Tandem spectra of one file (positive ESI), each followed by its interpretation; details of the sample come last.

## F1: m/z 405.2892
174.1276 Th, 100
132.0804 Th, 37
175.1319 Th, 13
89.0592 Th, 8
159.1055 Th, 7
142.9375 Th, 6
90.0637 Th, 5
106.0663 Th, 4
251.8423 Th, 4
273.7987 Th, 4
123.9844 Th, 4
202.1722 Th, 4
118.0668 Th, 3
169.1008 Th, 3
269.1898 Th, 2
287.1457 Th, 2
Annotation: Best ion formula, uncertain: C27H37N2O+. It comes off at 277 s.
Annotated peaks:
  174.1276 C12H16N+
  132.0804 C9H10N+
  106.0663 C7H8N+

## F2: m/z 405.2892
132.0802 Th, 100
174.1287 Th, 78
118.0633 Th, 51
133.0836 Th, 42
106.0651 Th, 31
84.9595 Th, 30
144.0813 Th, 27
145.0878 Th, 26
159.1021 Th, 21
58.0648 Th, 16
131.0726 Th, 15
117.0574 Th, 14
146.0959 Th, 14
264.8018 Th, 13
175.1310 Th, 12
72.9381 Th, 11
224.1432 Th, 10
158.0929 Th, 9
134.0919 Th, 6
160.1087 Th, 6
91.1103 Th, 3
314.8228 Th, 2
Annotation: Best ion formula, uncertain: C27H37N2O+. It comes off at 277 s.
Annotated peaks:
  224.1432 C16H18N+
  174.1287 C12H16N+
  146.0959 C10H12N+
  144.0813 C10H10N+
  132.0802 C9H10N+
  131.0726 C9H9N+•
  117.0574 C8H7N+•
  106.0651 C7H8N+
  58.0648 C3H8N+

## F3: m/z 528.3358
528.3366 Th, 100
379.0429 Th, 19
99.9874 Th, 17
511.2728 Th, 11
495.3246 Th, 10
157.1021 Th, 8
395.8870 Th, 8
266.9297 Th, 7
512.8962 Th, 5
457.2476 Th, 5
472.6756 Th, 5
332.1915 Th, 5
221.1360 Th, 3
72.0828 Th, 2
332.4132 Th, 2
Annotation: Best ion formula, uncertain: C37H42N3+. This scan alone may not settle the call. It comes off at 278 s.

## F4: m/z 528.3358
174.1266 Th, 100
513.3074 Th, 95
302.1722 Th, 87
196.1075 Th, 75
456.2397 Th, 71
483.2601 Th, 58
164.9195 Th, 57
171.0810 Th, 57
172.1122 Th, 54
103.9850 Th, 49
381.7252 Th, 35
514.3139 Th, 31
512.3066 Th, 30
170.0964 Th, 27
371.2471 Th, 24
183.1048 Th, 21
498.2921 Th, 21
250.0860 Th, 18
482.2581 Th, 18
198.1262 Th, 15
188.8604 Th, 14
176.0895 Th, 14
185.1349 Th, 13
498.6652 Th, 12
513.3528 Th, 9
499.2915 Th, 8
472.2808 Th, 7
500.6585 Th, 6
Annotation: Best ion formula, uncertain: C37H42N3+. This scan alone may not settle the call. Much of the strong signal is not assigned to this ion. It comes off at 278 s.

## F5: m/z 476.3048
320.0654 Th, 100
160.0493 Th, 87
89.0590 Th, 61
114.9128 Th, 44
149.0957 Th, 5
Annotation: Best ion formula, uncertain: C20H46NO11+. Much of the strong signal is not assigned to this ion. It comes off at 278 s.

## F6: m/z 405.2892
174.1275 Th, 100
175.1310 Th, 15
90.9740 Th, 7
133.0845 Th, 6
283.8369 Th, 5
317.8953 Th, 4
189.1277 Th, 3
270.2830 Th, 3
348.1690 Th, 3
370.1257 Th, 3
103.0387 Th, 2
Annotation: Best ion formula, uncertain: C27H37N2O+. It comes off at 279 s.
Annotated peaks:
  174.1275 C12H16N+

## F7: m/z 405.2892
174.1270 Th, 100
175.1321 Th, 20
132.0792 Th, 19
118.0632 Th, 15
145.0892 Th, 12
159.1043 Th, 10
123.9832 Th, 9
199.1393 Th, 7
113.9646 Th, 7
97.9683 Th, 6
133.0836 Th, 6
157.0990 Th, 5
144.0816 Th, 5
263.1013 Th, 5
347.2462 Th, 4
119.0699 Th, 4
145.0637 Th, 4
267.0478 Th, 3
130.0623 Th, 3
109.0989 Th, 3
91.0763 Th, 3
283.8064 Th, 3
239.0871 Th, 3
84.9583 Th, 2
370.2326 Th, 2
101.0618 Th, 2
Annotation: Best ion formula, uncertain: C27H37N2O+. This scan alone may not settle the call. It comes off at 279 s.

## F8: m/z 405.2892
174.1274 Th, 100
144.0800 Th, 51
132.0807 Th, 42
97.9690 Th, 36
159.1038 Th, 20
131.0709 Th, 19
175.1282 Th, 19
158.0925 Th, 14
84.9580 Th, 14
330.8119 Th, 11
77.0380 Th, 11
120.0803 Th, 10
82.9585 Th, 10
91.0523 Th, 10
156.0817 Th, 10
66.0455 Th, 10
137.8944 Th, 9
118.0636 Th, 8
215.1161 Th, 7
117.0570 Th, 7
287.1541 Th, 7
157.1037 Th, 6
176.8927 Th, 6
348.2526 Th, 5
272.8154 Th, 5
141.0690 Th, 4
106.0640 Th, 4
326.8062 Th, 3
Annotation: Ion C27H37N2O+, likely [M+H]+ of C27H36N2O; structure open. It comes off at 279 s.

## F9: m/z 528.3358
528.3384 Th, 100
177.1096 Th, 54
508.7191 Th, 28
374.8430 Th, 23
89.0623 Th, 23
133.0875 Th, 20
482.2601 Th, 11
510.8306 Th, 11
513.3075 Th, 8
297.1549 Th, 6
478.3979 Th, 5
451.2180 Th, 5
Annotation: Best ion formula, uncertain: C37H42N3+. This scan alone may not settle the call. Much of the strong signal is not assigned to this ion. It comes off at 280 s.

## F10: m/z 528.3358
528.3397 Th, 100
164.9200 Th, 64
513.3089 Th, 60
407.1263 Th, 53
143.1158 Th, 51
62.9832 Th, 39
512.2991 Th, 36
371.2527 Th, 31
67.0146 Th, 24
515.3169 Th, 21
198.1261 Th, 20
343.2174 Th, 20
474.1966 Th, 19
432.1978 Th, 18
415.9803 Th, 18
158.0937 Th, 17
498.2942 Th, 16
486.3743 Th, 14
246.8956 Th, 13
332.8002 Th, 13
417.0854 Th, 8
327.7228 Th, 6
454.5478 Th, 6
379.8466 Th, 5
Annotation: Best ion formula, uncertain: C37H42N3+. This scan alone may not settle the call. Much of the strong signal is not assigned to this ion. It comes off at 280 s.

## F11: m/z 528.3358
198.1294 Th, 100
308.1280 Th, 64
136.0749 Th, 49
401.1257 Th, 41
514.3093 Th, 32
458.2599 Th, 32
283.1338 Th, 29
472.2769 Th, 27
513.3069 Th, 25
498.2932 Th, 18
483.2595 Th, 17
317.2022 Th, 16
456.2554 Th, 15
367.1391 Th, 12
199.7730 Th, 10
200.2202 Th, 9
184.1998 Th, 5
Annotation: Best ion formula, uncertain: C37H42N3+. This scan alone may not settle the call. It comes off at 280 s.

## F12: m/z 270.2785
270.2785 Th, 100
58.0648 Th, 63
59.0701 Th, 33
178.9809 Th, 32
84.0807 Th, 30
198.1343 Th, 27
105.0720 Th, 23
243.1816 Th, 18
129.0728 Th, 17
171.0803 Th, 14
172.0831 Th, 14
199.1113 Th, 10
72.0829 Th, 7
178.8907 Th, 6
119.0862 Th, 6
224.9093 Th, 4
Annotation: Best ion formula, uncertain: C17H36NO+. It comes off at 280 s.

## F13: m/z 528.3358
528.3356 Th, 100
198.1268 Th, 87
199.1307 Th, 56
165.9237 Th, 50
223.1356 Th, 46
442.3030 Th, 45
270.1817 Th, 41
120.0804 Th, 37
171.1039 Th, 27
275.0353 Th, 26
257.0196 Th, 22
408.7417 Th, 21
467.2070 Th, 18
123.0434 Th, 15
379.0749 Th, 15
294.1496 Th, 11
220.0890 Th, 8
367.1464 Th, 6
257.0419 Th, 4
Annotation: Best ion formula, uncertain: C37H42N3+. This scan alone may not settle the call. Much of the strong signal is not assigned to this ion. It comes off at 281 s.

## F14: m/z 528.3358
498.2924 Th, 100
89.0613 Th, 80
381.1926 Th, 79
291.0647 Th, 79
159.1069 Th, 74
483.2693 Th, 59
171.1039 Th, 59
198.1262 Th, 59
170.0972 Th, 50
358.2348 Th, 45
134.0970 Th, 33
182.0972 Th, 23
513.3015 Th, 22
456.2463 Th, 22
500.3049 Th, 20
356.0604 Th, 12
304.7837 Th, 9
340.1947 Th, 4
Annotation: Best ion formula, uncertain: C37H42N3+. This scan alone may not settle the call. It comes off at 281 s.

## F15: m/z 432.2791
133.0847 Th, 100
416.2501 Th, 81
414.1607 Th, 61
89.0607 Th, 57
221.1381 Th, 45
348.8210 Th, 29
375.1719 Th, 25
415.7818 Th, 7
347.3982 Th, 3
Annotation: Best ion formula, uncertain: C18H42NO10+. This scan alone may not settle the call. It comes off at 281 s.

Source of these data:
Sample origin: Tolypocladium inflatum
Mass spectrometer: 6545 Q-TOF LC/MS
Preparation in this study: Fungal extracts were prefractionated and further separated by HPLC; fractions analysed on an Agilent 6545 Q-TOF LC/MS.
Data set: Dataset Creation from GNPS Molcular Networking
Tags: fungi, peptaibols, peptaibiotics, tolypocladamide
